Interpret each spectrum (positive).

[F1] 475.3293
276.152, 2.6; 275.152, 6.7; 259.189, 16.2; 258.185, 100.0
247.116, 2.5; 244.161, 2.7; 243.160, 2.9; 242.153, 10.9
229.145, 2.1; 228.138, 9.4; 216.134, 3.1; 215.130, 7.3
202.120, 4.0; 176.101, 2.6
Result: Ion formula probably C31H43N2O2+. This scan alone may not settle the call. tR 6.7 min.
Assigned peaks: 258.185 C17H24NO+; 242.153 C16H20NO+; 228.138 C15H18NO+

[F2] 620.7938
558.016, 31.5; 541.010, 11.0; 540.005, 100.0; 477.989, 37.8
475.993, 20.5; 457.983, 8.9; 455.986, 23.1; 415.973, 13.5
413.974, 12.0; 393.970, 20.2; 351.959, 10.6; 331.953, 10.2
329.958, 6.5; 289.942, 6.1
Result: Likely inorganic or metal-containing ion. tR 1.5 min.

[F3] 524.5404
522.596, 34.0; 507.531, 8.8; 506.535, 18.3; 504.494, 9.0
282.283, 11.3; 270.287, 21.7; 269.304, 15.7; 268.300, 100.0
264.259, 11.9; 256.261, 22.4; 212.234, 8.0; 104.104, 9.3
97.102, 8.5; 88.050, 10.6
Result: Composition C34H70NO2+; not identified further. This scan alone may not settle the call. tR 7.6 min.

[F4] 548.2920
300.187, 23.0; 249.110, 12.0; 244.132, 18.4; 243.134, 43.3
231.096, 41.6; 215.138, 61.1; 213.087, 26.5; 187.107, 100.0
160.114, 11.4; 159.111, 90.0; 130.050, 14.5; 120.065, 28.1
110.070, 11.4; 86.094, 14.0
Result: Likely formula C23H41N5O10 ([M+H]+, ion C23H42N5O10+). tR 1.8 min.
Assigned peaks: 300.187 C9H26N5O6+; 249.110 C12H15N3O3+•; 244.132 C15H18NO2+; 243.134 C11H19N2O4+; 231.096 C9H15N2O5+; 215.138 C10H19N2O3+; 187.107 C8H15N2O3+; 159.111 C7H15N2O2+; 130.050 C5H8NO3+; 120.065 C4H10NO3+; 110.070 C5H8N3+
Structure candidates for C23H41N5O10 [M+H]+, most likely first: CC(C)CC(NC(=O)C(NC(=O)C(N)CO)C(C)C)C(=O)NC(CCC(=O)O)C(=O)NC(C(=O)O)C(C)O (in silico): 0.14; not listed: 0.86

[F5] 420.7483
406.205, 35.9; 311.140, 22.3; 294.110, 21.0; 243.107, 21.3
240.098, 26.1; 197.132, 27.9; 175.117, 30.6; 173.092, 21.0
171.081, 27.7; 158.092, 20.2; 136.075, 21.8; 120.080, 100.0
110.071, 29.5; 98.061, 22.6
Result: Low-mass fragments fit 136.075 C8H10NO+, 120.080 C8H10N+. Possible markers: 136.075 (tyrosine immonium), 120.080 (phenylalanine immonium). tR 1.7 min.

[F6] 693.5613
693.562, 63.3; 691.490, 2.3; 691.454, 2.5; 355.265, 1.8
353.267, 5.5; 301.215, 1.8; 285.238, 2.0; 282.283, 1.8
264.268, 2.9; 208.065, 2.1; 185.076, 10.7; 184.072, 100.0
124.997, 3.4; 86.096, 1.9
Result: A weak lead: PC O-30:0, C38H78NO7P, [M+H]+. The selected precursor is its M+1 isotope peak. tR 6.5 min.

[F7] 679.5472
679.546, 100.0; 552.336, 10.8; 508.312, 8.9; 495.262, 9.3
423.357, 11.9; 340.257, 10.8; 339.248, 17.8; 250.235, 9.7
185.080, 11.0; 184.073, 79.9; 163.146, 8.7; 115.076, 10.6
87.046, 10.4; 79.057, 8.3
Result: No confident match or formula. tR 7.6 min.

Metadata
Source: Mus musculus
Acquired on: impact
Material: feces
Genotype: ApoE knockout
Data set: ApoE-Knockout Mice Hypoxia Antibiotics
Repository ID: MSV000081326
